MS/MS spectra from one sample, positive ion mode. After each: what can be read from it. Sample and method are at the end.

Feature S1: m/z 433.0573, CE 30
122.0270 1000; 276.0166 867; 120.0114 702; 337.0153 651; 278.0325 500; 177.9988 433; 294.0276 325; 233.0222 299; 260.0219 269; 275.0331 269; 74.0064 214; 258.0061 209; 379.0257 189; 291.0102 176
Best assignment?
Mass differences fit 3 H2O to 379.0257. Tentative formulas, best first: C14H18N4O8PS+ (score 0.25, explains 100%). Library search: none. Elutes at 1.6 min.

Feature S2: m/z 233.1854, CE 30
102.0916 1000 <C5H12NO+ (loss of C6H13NO2)>; 132.1019 75 <C6H14NO2+ (loss of C5H11NO)>; 216.0862 60
Best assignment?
Best ion formula, uncertain: C11H25N2O3+. Estimated probability 0.79. Elutes at 1.6 min.

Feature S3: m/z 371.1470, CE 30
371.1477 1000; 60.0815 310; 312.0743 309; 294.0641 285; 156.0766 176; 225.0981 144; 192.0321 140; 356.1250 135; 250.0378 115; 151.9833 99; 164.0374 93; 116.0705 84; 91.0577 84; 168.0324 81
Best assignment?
Mass differences fit C3H9N to 312.0743. Small ions: 156.0766 C6H10N3O2+, 116.0705 C5H10NO2+, 60.0815 C3H10N+. Formula: undetermined. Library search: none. Elutes at 1.6 min.

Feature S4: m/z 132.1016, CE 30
132.1018 1000 <precursor>; 90.0553 596 <C3H8NO2+ (loss of C3H6)>; 59.0737 98; 86.0968 74 <C5H12N+ (loss of CH2O2)>; 58.0658 66 <C3H8N+ (loss of C3H6O2)>
Which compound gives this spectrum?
Likely formula C6H13NO2 ([M+H]+, ion C6H14NO2+). Estimated probability 0.72. The spectrum may be mixed. Elutes at 1.6 min.

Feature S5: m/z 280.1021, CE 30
149.0232 1000 <C8H5O3+ (loss of C2H13NO5)>; 57.0706 283 <C4H9+>; 244.0812 148 <C10H14NO6+ (loss of 2 H2O)>; 150.0266 142; 262.0917 131 <C10H16NO7+ (loss of H2O)>; 226.0706 126 <C10H12NO5+ (loss of 3 H2O)>; 180.0653 109 <C9H10NO3+ (loss of CH8O5)>; 97.0286 70 <C5H5O2+ (loss of C5H13NO6)>; 81.0340 56 <C5H5O+ (loss of C5H13NO7)>; 216.0862 54 <C9H14NO5+ (loss of CH2O2 + H2O)>
Annotation?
Best ion formula, uncertain: C10H18NO8+. Estimated probability 0.51. Elutes at 1.6 min.

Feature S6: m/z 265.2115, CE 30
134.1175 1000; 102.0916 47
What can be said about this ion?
Tentative formulas, best first: C12H29N2O4+ (score 0.77, explains 68%). Assuming C12H29N2O4+: fragment formulas: 134.1175 C6H16NO2+, 102.0916 C5H12NO+. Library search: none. Elutes at 1.6 min.

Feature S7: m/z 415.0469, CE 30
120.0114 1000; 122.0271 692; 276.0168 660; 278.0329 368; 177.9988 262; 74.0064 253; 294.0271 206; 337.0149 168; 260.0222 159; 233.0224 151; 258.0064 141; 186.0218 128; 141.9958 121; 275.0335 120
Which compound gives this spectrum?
Tentative formulas, best first: C12H19N2O10S2+ (score 0.22, explains 95%); C14H16N4O7PS+ (score 0.09, explains 100%). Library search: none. Elutes at 1.7 min.

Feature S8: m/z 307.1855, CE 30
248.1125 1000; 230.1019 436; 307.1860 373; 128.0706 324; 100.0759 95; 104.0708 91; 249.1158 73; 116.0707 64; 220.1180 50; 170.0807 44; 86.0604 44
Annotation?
Mass differences fit C3H9N to 248.1125. Tentative formulas, best first: C13H27N2O6+ (score 0.61, explains 85%). Top candidate: [M+H]+ of C13H26N2O6. Assuming C13H27N2O6+: fragment formulas: 248.1125 C10H18NO6+, 230.1019 C10H16NO5+, 220.1180 C9H18NO5+, 128.0706 C6H10NO2+, 116.0707 C5H10NO2+, 104.0708 C4H10NO2+, 100.0759 C5H10NO+, 86.0604 C4H8NO+. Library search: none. Elutes at 1.7 min.

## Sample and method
Organism or sample type: Mus musculus
Instrument: Thermo Q Exactive Orbitrap
This injection: treatment: sham surgery; strain: C57BL/6; material: kidney; time: day 21 after surgery; method: positive mode
Dataset: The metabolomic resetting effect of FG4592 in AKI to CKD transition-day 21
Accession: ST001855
